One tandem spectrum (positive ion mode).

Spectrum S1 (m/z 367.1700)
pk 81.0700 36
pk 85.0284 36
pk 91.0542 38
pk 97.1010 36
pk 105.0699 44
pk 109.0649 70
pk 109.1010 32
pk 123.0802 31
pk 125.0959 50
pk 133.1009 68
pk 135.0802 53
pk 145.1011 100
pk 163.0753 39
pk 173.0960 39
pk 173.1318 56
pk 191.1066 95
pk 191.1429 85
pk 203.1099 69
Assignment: Candidate ion formulas, none certain: C14H27N2O9+, score 0.70; C26H23O2+, score 0.10. Assuming C14H27N2O9+: fragments: 191.1429 C13H19O+, 191.1066 C12H15O2+, 173.1318 C13H17+, 173.0960 C12H13O+, 163.0753 C10H11O2+, 145.1011 C11H13+, 135.0802 C9H11O+, 133.1009 C10H13+, 125.0959 C8H13O+, 123.0802 C8H11O+, 109.1010 C8H13+, 109.0649 C7H9O+, 105.0699 C8H9+, 97.1010 C7H13+, 91.0542 C7H7+, 85.0284 C4H5O2+, 81.0700 C6H9+. RT 3.4 min.

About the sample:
Source: Homo sapiens
MS platform: Q Exactive
Study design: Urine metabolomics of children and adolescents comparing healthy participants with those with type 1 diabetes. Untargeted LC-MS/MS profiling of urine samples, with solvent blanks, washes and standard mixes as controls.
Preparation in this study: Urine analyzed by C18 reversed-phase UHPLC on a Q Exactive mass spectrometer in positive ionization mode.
Material: urine
Clinical group: healthy
Method: C18 RP-UHPLC positive mode, Q Exactive
Data set: SEED Grants - - Urine
MassIVE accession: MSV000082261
